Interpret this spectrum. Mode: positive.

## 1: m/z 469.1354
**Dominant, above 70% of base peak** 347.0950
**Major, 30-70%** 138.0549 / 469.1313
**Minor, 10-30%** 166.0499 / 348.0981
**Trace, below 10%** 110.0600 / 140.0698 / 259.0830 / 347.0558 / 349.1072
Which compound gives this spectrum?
Low-mass fragments fit 138.0549 C7H8NO2+, 110.0600 C6H8NO+. Elutes at 1.5 min.

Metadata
Sample origin: Zea mays
Instrument: Q-Exactive
Preparation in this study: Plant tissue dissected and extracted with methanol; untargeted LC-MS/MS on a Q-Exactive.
Material: corn plant tissue
Treatment: untreated control
Extract: methanol
Dataset: Corn-Bacillus Interaction V
Keywords: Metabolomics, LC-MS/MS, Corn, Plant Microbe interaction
